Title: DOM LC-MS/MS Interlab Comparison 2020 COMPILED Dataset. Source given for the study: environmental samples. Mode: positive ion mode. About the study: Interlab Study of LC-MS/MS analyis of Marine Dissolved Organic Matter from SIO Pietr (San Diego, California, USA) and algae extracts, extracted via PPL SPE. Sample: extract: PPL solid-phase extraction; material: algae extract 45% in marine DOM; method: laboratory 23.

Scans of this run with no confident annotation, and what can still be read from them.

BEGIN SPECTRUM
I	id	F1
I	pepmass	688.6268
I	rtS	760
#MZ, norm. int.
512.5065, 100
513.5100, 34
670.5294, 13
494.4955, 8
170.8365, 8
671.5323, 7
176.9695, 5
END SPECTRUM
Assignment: Reads as inorganic or metal-containing ion.

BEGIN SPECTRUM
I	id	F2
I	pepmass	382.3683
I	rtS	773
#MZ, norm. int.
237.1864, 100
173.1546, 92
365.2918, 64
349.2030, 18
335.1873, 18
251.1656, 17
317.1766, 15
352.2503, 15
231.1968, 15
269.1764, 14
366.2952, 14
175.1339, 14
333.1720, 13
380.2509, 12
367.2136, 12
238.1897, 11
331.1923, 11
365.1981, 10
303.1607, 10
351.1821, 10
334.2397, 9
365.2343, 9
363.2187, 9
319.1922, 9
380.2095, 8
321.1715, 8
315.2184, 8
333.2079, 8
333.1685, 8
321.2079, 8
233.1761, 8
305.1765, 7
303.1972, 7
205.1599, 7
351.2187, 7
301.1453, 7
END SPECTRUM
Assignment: Ion formula probably C24H48NO2+.

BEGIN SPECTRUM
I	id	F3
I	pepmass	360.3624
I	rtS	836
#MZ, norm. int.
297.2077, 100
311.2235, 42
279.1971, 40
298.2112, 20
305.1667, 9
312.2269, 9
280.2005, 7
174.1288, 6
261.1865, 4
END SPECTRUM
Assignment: Ion formula probably C25H46N+. Much of the strong signal is not assigned to this ion.
